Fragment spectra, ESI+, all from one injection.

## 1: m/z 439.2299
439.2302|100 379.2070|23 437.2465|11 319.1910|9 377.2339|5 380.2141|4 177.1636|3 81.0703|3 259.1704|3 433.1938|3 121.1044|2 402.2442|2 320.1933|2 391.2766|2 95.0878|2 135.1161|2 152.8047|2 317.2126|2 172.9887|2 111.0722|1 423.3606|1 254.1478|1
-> Ion formula probably C21H36NaO8+. This scan alone may not settle the call. Elutes at 345 s.
Peak assignments: m/z 439.2302 C21H36NaO8+ (precursor); m/z 379.2070 C19H32NaO6+; m/z 319.1910 C19H27O4+; m/z 177.1636 C13H21+; m/z 135.1161 C10H15+; m/z 81.0703 C6H9+

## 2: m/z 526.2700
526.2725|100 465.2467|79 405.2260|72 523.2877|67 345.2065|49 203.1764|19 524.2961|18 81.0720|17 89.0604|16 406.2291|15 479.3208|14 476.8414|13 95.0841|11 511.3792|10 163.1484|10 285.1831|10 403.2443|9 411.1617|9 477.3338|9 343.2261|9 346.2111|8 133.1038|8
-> Fragments with one fitting formula: 163.1484 C12H19+, 89.0604 C4H9O2+. Often a marker: 89.0604 (polyethylene glycol unit); isomers are possible. No confident formula. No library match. Elutes at 349 s.

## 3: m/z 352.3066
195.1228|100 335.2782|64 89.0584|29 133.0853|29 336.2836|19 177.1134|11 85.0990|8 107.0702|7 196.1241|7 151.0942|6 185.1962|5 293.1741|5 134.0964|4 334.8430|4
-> Ion formula probably C18H42NO5+. This scan alone may not settle the call. Elutes at 351 s.
Peak assignments: m/z 335.2782 C18H39O5+; m/z 195.1228 C8H19O5+; m/z 107.0702 C4H11O3+
Possible structures for C18H38O5 [M+NH4]+ (probability): 2-[2-[2-(2-decoxyethoxy)ethoxy]ethoxy]ethanol, CCCCCCCCCCOCCOCCOCCOCCO 27%; other 73%

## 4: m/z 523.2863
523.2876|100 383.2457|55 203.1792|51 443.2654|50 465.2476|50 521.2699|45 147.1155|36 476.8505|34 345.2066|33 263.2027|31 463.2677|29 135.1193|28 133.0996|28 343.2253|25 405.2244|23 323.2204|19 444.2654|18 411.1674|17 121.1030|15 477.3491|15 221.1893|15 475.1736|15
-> Ion formula probably C26H44NaO9+. This scan alone may not settle the call. Elutes at 347 s.

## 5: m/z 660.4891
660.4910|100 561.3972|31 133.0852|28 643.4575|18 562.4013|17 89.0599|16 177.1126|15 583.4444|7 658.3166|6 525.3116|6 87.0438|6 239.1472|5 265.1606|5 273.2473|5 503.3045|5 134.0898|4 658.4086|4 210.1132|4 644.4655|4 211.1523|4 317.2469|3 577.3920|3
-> Ion formula probably C32H70NO12+. Class: Organooxygen compounds. Elutes at 351 s.
Peak assignments: m/z 660.4910 C32H70NO12+ (precursor); m/z 643.4575 C32H67O12+; m/z 561.3972 C30H57O9+; m/z 503.3045 C22H47O12+; m/z 317.2469 C21H33O2+; m/z 239.1472 C10H23O6+; m/z 210.1132 C11H16NO3+; m/z 89.0599 C4H9O2+; m/z 87.0438 C4H7O2+
Possible structures for C32H66O12 [M+NH4]+ (probability): CCCCCCCCCCOCCOCCOCCOCCOCCOCCOCCOCCOCCOCCOCCO 15%; other 85%

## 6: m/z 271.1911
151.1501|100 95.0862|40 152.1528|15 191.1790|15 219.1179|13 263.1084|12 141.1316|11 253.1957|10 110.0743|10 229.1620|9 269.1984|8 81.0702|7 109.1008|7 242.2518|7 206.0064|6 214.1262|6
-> The ion is C15H27O4+. This scan alone may not settle the call. Much of the strong signal is not assigned to this ion. Elutes at 346 s.

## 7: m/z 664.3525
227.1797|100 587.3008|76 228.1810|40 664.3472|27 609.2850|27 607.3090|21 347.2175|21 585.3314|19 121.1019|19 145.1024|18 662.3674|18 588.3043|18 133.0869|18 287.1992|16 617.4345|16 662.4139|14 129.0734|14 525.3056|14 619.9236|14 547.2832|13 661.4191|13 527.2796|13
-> Ion formula probably C31H54NO14+. Another ion of the same compound would help confirm this. Elutes at 347 s.

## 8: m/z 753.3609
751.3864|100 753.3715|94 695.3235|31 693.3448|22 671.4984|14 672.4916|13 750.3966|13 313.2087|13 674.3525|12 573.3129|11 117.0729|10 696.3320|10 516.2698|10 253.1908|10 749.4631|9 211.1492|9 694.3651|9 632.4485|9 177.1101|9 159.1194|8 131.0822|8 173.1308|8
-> Ion formula probably C36H58NaO15+. This scan alone may not settle the call. Elutes at 348 s.

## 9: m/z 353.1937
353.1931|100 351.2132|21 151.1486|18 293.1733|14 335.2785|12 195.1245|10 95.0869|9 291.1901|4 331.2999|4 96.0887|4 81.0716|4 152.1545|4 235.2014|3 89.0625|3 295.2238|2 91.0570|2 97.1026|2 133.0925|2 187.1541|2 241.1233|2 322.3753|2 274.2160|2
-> Ion formula probably C17H30NaO6+. Elutes at 346 s.

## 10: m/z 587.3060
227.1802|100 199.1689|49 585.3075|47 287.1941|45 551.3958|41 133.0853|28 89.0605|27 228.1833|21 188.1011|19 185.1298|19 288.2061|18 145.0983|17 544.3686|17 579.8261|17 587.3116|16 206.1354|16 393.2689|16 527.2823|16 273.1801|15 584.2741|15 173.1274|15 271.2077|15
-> Ion formula probably C29H47O12+. This scan alone may not settle the call. Elutes at 346 s.

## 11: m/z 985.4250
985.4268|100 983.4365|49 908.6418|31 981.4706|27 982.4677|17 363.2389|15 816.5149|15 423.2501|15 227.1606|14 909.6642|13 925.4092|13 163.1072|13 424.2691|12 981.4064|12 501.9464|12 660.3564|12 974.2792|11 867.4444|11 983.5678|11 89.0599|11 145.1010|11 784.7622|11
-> Fragments with one fitting formula: 163.1072 C6H15N2O3+, 145.1010 C11H13+, 89.0599 C4H9O2+. Often a marker: 89.0599 (polyethylene glycol unit); isomers are possible. No confident formula. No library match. Elutes at 348 s.

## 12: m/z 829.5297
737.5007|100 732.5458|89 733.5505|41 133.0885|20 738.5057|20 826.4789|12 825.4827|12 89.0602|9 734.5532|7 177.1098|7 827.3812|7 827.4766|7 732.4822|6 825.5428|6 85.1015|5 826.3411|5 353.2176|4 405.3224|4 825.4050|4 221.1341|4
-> Fragments with one fitting formula: 89.0602 C4H9O2+, 85.1015 C6H13+. No confident formula. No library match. Elutes at 340 s.

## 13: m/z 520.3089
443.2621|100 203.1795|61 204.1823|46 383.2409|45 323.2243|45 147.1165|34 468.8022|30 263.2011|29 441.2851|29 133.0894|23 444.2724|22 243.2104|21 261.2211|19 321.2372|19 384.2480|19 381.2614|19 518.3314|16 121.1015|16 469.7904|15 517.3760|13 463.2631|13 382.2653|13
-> Ion formula probably C25H46NO10+. This scan alone may not settle the call. Elutes at 348 s.
Peak assignments: m/z 444.2724 C23H40O8+•; m/z 443.2621 C23H39O8+; m/z 441.2851 C24H41O7+; m/z 384.2480 C21H36O6+•; m/z 383.2409 C21H35O6+; m/z 381.2614 C22H37O5+; m/z 323.2243 C22H29NO+•; m/z 263.2011 C17H27O2+; m/z 261.2211 C18H29O+; m/z 243.2104 C18H27+; m/z 203.1795 C15H23+; m/z 147.1165 C11H15+; m/z 121.1015 C9H13+

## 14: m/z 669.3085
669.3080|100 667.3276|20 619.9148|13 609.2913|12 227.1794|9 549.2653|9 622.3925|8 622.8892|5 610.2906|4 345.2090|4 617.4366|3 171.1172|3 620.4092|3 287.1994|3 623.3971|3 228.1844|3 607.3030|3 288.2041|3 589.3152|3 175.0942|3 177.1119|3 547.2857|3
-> Ion formula probably C31H50NaO14+. This scan alone may not settle the call. Elutes at 345 s.

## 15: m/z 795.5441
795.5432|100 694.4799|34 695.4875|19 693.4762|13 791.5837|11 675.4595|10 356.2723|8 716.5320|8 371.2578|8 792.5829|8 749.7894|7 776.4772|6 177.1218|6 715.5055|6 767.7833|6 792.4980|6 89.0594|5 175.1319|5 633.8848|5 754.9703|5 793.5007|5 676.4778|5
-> Ion formula probably C39H80NaO14+. Another ion of the same compound would help confirm this. Elutes at 349 s.

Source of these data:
Source: Homo sapiens
Acquired on: maXis
Preparation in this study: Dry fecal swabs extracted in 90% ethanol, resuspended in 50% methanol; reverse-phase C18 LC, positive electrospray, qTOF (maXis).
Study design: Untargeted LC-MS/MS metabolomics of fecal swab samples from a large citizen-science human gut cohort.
Material: feces
Clinical group: unhealthy (not otherwise specified)
Extract: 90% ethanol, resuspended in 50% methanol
Study: AmericanGut3K dataset
Repository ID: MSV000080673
